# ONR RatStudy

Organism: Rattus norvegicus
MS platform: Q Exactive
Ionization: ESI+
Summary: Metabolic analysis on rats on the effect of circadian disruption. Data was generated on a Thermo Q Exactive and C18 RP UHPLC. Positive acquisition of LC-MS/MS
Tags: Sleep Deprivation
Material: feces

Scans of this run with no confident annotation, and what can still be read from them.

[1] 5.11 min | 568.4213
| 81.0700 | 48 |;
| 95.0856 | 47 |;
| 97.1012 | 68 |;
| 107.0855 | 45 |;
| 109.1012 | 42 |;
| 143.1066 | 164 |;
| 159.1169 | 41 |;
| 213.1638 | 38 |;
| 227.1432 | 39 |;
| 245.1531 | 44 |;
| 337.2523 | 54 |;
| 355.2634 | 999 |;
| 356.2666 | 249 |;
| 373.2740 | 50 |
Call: C32H58NO7+; most likely C32H54O7 as [M+NH4]+. No structure assigned. Some main peaks are unassigned, so the spectrum may be mixed.

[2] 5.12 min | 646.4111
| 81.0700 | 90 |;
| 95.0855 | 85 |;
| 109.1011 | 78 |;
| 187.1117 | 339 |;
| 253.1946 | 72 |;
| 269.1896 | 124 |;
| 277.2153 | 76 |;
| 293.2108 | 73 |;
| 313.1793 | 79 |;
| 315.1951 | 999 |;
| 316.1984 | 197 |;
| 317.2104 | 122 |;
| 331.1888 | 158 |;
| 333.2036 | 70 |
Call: Best ion formula, uncertain: C40H56NO6+. This ion alone may not settle the call. Estimated probability 0.80.
Peak formulas, by exact mass: 81.0700 C6H9+; 95.0855 C7H11+; 109.1011 C8H13+; 187.1117 C13H15O+; 253.1946 C19H25+; 269.1896 C19H25O+; 277.2153 C18H29O2+; 293.2108 C18H29O3+; 313.1793 C20H25O3+; 315.1951 C20H27O3+; 317.2104 C20H29O3+; 331.1888 C20H27O4+

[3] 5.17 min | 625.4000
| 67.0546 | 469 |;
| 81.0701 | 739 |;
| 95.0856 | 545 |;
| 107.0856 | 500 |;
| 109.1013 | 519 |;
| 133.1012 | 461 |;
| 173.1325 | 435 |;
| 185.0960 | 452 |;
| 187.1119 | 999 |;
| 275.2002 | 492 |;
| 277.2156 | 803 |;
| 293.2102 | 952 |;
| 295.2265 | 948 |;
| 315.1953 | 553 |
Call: Fragments with one fitting formula: 173.1325 C13H17+, 109.1013 C8H13+, 107.0856 C8H11+, 95.0856 C7H11+, 81.0701 C6H9+, 67.0546 C5H7+.

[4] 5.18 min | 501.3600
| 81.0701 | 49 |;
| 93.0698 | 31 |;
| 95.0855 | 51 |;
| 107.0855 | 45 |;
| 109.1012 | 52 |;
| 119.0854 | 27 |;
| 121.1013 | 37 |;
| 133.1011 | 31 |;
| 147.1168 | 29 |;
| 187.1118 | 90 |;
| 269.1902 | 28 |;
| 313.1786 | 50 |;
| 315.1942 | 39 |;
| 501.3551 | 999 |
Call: Best ion formula, uncertain: C31H49O5+. This scan alone may not settle the call. Estimated probability 0.71.
Peak formulas, by exact mass: 81.0701 C6H9+; 93.0698 C7H9+; 95.0855 C7H11+; 107.0855 C8H11+; 109.1012 C8H13+; 119.0854 C9H11+; 147.1168 C11H15+; 187.1118 C13H15O+; 269.1902 C19H25O+; 313.1786 C20H25O3+; 315.1942 C20H27O3+; 501.3551 precursor

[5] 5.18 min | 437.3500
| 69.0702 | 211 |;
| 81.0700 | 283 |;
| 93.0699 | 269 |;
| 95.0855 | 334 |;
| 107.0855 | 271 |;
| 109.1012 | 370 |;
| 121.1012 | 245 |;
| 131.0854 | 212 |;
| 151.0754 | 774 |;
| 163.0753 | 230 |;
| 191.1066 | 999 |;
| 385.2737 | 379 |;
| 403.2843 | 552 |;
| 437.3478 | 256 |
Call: C23H49O7+; most likely C23H48O7 as [M+H]+. No structure assigned. This scan alone may not settle the call. Estimated probability 0.76.
Peak formulas, by exact mass: 69.0702 C5H9+; 81.0700 C6H9+; 93.0699 C7H9+; 95.0855 C7H11+; 107.0855 C8H11+; 109.1012 C8H13+; 131.0854 C10H11+; 151.0754 C9H11O2+; 163.0753 C10H11O2+; 191.1066 C12H15O2+; 437.3478 precursor
Structure candidates for C23H48O7 [M+H]+, most likely first: 0.42 CCCCCCCCCCCOCCOCCOCCOCCOCCOCCO; 0.58 none of these

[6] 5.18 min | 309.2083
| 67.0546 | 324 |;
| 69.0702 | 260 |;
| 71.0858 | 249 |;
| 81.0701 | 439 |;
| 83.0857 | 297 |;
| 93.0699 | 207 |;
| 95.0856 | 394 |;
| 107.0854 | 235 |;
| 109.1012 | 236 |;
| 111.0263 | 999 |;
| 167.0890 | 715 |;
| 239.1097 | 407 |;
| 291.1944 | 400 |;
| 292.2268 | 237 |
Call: Fragments with one fitting formula: 109.1012 C8H13+, 107.0854 C8H11+, 95.0856 C7H11+, 93.0699 C7H9+, 83.0857 C6H11+, 81.0701 C6H9+, 71.0858 C5H11+, 69.0702 C5H9+, 67.0546 C5H7+.

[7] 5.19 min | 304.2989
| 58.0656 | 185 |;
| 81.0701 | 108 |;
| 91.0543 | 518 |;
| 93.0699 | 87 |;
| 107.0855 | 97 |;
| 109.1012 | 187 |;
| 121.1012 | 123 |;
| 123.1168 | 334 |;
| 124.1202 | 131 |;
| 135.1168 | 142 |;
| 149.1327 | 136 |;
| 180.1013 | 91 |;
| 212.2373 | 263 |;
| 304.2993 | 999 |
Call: Best ion formula, uncertain: C21H38N+. Estimated probability 0.86.
Peak formulas, by exact mass: 58.0656 C3H8N+; 81.0701 C6H9+; 91.0543 C7H7+; 93.0699 C7H9+; 107.0855 C8H11+; 109.1012 C8H13+; 123.1168 C9H15+; 135.1168 C10H15+; 149.1327 C11H17+; 212.2373 C14H30N+ (loss of C7H8); 304.2993 precursor
Structure candidates, most likely first: 0.11 Benzododecinium, CCCCCCCCCCCC[N+](C)(C)Cc1ccccc1 as [M]+; 0.04 CCC1CCC2C3CCC4CC(N)CCC4(C)C3CCC12C as [M+H]+; 0.85 none of these

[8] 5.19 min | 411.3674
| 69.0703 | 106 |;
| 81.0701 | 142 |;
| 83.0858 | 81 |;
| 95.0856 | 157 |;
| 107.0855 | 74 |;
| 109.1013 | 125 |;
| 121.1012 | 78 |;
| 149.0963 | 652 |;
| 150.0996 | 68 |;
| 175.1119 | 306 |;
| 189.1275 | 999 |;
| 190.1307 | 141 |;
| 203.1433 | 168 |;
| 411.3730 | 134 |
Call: Fragments with one fitting formula: 109.1013 C8H13+, 107.0855 C8H11+, 95.0856 C7H11+, 83.0858 C6H11+, 81.0701 C6H9+, 69.0703 C5H9+.

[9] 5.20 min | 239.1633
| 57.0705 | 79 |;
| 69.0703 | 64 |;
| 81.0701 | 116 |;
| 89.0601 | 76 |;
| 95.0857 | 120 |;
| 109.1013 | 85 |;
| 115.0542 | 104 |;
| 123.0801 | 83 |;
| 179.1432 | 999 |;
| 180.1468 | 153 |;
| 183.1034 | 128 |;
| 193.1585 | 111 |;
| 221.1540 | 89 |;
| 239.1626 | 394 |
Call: [M+H]+ of C14H22O3; best candidate, uncertain: 3,4-Dimethyl-5-pentyl-2-furanpropanoic acid, CCCCCc1oc(CCC(=O)O)c(C)c1C. Estimated probability 0.52.
Peak formulas, by exact mass: 57.0705 C4H9+; 69.0703 C5H9+; 81.0701 C6H9+; 95.0857 C7H11+; 109.1013 C8H13+; 115.0542 C9H7+; 123.0801 C8H11O+; 179.1432 C12H19O+ (loss of C2H4O2); 193.1585 C13H21O+ (loss of CH2O2); 221.1540 C14H21O2+ (loss of H2O); 239.1626 precursor
Structure candidates for C14H22O3 [M+H]+, most likely first: 0.52 3,4-Dimethyl-5-pentyl-2-furanpropanoic acid, CCCCCc1oc(CCC(=O)O)c(C)c1C; 0.48 none of these

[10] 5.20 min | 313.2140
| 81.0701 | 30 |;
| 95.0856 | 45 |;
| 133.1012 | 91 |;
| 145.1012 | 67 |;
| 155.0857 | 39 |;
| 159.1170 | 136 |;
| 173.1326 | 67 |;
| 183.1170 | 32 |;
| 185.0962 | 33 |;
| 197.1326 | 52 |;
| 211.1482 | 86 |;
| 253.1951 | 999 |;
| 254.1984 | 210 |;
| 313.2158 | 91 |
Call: [M+H-H2O]+ of C21H30O3; a weak lead is COC(=O)C1(C)CCCC2(C)c3ccc(C(C)C)cc3C(O)CC12 or something close to it. Estimated probability 0.51.
Peak formulas, by exact mass: 95.0856 C7H11+; 145.1012 C11H13+; 159.1170 C12H15+; 173.1326 C13H17+; 197.1326 C15H17+; 211.1482 C16H19+; 253.1951 C19H25+ (loss of C2H4O2); 313.2158 precursor
Structure candidates for C21H30O3 [M+H-H2O]+, most likely first: 0.28 COC(=O)C1(C)CCCC2(C)c3ccc(C(C)C)cc3C(O)CC12; 0.72 none of these

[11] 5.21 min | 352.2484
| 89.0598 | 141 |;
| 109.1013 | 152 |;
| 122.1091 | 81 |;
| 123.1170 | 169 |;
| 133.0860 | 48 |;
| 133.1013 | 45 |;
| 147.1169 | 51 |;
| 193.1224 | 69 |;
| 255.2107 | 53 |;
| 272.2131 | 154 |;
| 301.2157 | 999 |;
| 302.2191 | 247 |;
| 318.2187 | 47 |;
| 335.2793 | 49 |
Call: Best ion formula, uncertain: C20H34NO4+.

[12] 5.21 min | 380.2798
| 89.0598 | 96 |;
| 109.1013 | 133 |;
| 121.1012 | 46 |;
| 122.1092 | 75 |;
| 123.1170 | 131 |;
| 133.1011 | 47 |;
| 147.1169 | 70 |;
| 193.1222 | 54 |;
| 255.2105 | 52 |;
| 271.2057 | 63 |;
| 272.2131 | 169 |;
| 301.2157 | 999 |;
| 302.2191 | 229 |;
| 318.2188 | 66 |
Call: C22H38NO4+; most likely C22H34O4 as [M+NH4]+. No structure assigned. Likely class: Prenol lipids. Estimated probability 0.82.
Peak formulas, by exact mass: 109.1013 C8H13+; 123.1170 C9H15+; 147.1169 C11H15+; 193.1222 C12H17O2+; 255.2105 C19H27+; 271.2057 C19H27O+; 272.2131 C19H28O+•; 301.2157 C20H29O2+ (loss of C2H9NO2)

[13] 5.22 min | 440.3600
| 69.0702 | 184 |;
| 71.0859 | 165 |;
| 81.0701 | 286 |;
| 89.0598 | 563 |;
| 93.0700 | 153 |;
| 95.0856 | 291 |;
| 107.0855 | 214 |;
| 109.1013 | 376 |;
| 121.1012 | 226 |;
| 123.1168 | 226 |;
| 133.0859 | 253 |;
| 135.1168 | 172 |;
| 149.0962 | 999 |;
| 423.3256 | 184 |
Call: C22H50NO7+; most likely C22H46O7 as [M+NH4]+. No structure assigned. Likely class: Organooxygen compounds. This scan alone may not settle the call. Estimated probability 0.90.
Peak formulas, by exact mass: 69.0702 C5H9+; 71.0859 C5H11+; 81.0701 C6H9+; 89.0598 C4H9O2+; 93.0700 C7H9+; 95.0856 C7H11+; 107.0855 C8H11+; 109.1013 C8H13+; 123.1168 C9H15+; 135.1168 C10H15+; 149.0962 C10H13O+
Structure candidates for C22H46O7 [M+NH4]+, most likely first: 0.41 CCCCCCCCCCOCCOCCOCCOCCOCCOCCO; 0.05 CC(C)CCCCCCCOCCOCCOCCOCCOCCOCCO; 0.54 none of these

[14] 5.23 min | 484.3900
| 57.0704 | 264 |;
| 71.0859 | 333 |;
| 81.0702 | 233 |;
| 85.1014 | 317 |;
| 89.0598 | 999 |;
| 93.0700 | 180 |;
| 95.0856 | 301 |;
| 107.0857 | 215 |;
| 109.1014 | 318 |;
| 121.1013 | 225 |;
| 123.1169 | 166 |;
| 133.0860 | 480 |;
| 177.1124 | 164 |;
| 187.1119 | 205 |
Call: Fragments with one fitting formula: 123.1169 C9H15+, 109.1014 C8H13+, 107.0857 C8H11+, 95.0856 C7H11+, 93.0700 C7H9+, 89.0598 C4H9O2+, 85.1014 C6H13+, 81.0702 C6H9+, 71.0859 C5H11+, 57.0704 C4H9+.

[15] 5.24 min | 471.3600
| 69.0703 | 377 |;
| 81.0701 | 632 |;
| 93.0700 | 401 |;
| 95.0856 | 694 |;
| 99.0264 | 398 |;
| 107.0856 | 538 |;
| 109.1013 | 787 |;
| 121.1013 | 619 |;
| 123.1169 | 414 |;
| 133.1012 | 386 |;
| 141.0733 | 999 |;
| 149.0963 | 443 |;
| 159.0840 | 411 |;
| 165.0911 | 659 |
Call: Fragments with one fitting formula: 123.1169 C9H15+, 109.1013 C8H13+, 107.0856 C8H11+, 95.0856 C7H11+, 93.0700 C7H9+, 81.0701 C6H9+, 69.0703 C5H9+. Formula candidates: C26H51N2O3S+, score 0.14.

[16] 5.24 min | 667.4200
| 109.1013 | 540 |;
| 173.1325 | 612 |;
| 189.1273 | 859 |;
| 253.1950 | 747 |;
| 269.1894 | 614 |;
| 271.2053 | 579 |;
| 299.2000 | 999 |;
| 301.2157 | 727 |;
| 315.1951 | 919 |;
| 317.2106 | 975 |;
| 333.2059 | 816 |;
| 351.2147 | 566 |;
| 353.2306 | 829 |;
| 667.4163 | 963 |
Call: Fragments with one fitting formula: 173.1325 C13H17+, 109.1013 C8H13+. Formula candidates: C40H59O8+, score 0.18.

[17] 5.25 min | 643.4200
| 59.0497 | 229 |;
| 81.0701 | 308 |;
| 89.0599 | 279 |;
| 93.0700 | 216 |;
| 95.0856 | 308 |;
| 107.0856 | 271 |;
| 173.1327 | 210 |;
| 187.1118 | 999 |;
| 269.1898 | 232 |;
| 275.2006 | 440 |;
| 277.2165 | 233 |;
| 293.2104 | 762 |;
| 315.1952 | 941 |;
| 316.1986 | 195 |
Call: Fragments with one fitting formula: 173.1327 C13H17+, 107.0856 C8H11+, 95.0856 C7H11+, 93.0700 C7H9+, 89.0599 C4H9O2+, 81.0701 C6H9+, 59.0497 C3H7O+. Formula candidates: C38H59O8+, score 0.29.

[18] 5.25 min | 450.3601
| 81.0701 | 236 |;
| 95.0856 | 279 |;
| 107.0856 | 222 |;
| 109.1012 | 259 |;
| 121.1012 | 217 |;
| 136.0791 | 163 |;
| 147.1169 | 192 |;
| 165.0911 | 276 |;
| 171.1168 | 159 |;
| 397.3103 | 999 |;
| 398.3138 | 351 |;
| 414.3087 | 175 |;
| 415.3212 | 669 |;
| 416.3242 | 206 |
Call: C27H48NO4+; most likely C27H44O4 as [M+NH4]+. No structure assigned. Likely class: Steroids and steroid derivatives. Estimated probability 0.87.
Peak formulas, by exact mass: 81.0701 C6H9+; 95.0856 C7H11+; 107.0856 C8H11+; 109.1012 C8H13+; 147.1169 C11H15+; 165.0911 C10H13O2+; 171.1168 C13H15+; 397.3103 C27H41O2+ (loss of 2 H2O + NH3); 415.3212 C27H43O3+ (loss of H2O + NH3)
Structure candidates for C27H44O4 [M+NH4]+, most likely first: 0.17 3beta,7alpha-Dihydroxy-5-cholestenoate, CC(CCCC(C)C1CCC2C3C(O)C=C4CC(O)CCC4(C)C3CCC12C)C(=O)O; 0.03 CC(CCCC(C)C1CCC2C3=CCC4CC(O)CCC4(C)C3CC(O)C21C)C(=O)O (in silico); 0.80 none of these

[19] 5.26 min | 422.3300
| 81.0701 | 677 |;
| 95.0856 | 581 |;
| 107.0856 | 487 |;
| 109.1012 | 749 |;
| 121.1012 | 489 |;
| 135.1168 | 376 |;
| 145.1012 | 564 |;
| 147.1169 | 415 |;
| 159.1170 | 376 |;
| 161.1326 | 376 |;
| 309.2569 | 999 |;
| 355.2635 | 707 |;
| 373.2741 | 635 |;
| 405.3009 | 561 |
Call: Likely methyl (3alpha)-3-hydroxy-12-oxocholan-24-oate, COC(=O)CCC(C)C1CCC2C3CCC4CC(O)CCC4(C)C3CC(=O)C12C or a close isomer (C25H40O4, [M+NH4]+). Estimated probability 0.87.
Peak formulas, by exact mass: 81.0701 C6H9+; 95.0856 C7H11+; 107.0856 C8H11+; 109.1012 C8H13+; 135.1168 C10H15+; 145.1012 C11H13+; 147.1169 C11H15+; 159.1170 C12H15+; 161.1326 C12H17+; 309.2569 C23H33+; 355.2635 C24H35O2+ (loss of CH9NO2); 373.2741 C24H37O3+ (loss of CH7NO); 405.3009 C25H41O4+ (loss of NH3)
Structure candidates for C25H40O4 [M+NH4]+, most likely first: 0.34 methyl (3alpha)-3-hydroxy-12-oxocholan-24-oate, COC(=O)CCC(C)C1CCC2C3CCC4CC(O)CCC4(C)C3CC(=O)C12C; 0.09 COC1CCC2(C)C(CCC3C2CC(=O)C2(C)C(C(C)CCC(=O)O)CCC32)C1; 0.03 COC(=O)CCC(C)C1CCC2C3CCC4CCCCC4(C)C3C(O)C(=O)C12C; 0.54 none of these

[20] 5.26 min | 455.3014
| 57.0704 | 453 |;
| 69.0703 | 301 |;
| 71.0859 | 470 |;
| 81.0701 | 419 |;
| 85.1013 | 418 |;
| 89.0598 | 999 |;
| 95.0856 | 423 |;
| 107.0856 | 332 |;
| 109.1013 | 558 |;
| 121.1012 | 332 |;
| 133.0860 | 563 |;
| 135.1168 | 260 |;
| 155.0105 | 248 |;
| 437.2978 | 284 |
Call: Fragments with one fitting formula: 135.1168 C10H15+, 109.1013 C8H13+, 107.0856 C8H11+, 95.0856 C7H11+, 89.0598 C4H9O2+, 85.1013 C6H13+, 81.0701 C6H9+, 71.0859 C5H11+, 69.0703 C5H9+, 57.0704 C4H9+. Formula candidates: C25H43O7+, score 0.35.

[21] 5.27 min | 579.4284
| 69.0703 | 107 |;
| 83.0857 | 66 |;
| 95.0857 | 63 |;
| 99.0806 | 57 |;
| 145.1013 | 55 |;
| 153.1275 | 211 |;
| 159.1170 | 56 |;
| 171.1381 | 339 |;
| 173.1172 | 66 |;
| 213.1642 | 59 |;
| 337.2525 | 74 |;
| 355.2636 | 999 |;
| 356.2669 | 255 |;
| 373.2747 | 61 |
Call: Fragments with one fitting formula: 159.1170 C12H15+, 145.1013 C11H13+, 95.0857 C7H11+, 83.0857 C6H11+, 69.0703 C5H9+.

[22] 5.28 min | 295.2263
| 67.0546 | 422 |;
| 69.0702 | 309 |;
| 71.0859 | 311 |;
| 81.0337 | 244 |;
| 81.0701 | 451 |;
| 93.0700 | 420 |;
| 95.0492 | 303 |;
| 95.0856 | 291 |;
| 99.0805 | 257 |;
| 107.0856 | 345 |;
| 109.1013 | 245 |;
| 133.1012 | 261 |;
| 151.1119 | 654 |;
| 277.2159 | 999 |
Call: C18H31O3+; most likely C18H30O3 as [M+H]+. No structure assigned. Likely class: Fatty Acyls. Estimated probability 0.99.
Peak formulas, by exact mass: 67.0546 C5H7+; 69.0702 C5H9+; 71.0859 C5H11+; 81.0337 C5H5O+; 81.0701 C6H9+; 93.0700 C7H9+; 95.0492 C6H7O+; 95.0856 C7H11+; 99.0805 C6H11O+; 107.0856 C8H11+; 109.1013 C8H13+; 151.1119 C10H15O+; 277.2159 C18H29O2+ (loss of H2O)

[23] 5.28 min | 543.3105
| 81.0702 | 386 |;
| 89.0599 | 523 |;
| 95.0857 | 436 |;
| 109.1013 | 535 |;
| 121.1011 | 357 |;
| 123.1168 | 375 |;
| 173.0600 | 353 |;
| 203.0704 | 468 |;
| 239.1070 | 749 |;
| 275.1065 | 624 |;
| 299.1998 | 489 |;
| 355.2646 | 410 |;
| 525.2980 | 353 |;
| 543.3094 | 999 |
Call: Precursor loses H2O to 525.2980. Fragments with one fitting formula: 123.1168 C9H15+, 109.1013 C8H13+, 95.0857 C7H11+, 89.0599 C4H9O2+, 81.0702 C6H9+.

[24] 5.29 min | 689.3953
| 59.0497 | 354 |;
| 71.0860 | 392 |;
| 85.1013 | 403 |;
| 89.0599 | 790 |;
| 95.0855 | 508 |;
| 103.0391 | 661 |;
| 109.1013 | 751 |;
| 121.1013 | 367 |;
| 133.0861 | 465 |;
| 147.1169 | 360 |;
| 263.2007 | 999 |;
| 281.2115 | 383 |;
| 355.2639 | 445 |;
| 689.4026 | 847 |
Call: Fragments with one fitting formula: 147.1169 C11H15+, 109.1013 C8H13+, 103.0391 C4H7O3+, 95.0855 C7H11+, 89.0599 C4H9O2+, 85.1013 C6H13+, 71.0860 C5H11+, 59.0497 C3H7O+. Formula candidates: C31H61O16+, score 0.16.

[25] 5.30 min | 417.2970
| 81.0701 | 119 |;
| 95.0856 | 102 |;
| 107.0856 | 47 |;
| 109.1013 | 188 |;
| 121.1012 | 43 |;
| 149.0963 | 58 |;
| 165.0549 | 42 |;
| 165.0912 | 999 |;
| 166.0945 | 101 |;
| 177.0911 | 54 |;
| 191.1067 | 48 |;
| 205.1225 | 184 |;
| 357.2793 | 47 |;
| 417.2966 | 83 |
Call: C26H41O4+; most likely C26H40O4 as [M+H]+. No structure assigned. Estimated probability 0.74.
Peak formulas, by exact mass: 81.0701 C6H9+; 95.0856 C7H11+; 107.0856 C8H11+; 109.1013 C8H13+; 149.0963 C10H13O+; 165.0549 C9H9O3+; 165.0912 C10H13O2+; 177.0911 C11H13O2+; 191.1067 C12H15O2+; 205.1225 C13H17O2+; 357.2793 C24H37O2+ (loss of C2H4O2); 417.2966 precursor

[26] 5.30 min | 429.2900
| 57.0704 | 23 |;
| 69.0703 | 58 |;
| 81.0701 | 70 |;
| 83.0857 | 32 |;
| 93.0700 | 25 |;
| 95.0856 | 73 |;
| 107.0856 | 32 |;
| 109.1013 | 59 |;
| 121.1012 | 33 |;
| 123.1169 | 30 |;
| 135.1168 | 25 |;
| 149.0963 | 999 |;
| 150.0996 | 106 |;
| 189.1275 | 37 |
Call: Fragments with one fitting formula: 109.1013 C8H13+, 95.0856 C7H11+, 81.0701 C6H9+, 69.0703 C5H9+.

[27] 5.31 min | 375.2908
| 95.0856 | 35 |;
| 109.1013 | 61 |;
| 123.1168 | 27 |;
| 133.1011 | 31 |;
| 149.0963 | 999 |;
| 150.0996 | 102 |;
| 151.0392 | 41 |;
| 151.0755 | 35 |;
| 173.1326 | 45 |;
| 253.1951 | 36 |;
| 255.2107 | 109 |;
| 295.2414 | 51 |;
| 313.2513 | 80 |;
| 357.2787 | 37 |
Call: C24H39O3+; most likely C24H38O3 as [M+H]+. No structure assigned. Estimated probability 0.72.
Peak formulas, by exact mass: 109.1013 C8H13+; 149.0963 C10H13O+; 151.0392 C8H7O3+; 173.1326 C13H17+; 255.2107 C19H27+; 295.2414 C22H31+ (loss of C2H8O3); 313.2513 C22H33O+ (loss of C2H6O2)

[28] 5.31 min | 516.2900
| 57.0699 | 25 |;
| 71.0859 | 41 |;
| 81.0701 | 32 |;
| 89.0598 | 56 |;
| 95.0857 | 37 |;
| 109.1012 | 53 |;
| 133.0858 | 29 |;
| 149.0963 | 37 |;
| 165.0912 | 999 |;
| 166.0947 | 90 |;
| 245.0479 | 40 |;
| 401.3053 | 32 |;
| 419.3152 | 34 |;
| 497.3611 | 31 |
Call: Fragments with one fitting formula: 109.1012 C8H13+, 89.0598 C4H9O2+.

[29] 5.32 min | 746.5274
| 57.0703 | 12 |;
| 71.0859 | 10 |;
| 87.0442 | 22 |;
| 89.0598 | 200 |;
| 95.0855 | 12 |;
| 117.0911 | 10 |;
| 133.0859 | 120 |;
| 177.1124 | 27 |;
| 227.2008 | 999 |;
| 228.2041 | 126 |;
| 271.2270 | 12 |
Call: Likely CCCCCCCCCCCC(=O)OCCOCCOCCOCCOCCOCCOCCOCCOCCOCCOCCOCCO or a close isomer (C36H72O14, [M+NH4]+). Likely class: Fatty Acyls. Estimated probability 0.71.
Peak formulas, by exact mass: 89.0598 C4H9O2+; 227.2008 C14H27O2+
Structure candidates for C36H72O14 [M+NH4]+, most likely first: 0.71 CCCCCCCCCCCC(=O)OCCOCCOCCOCCOCCOCCOCCOCCOCCOCCOCCOCCO; 0.29 none of these
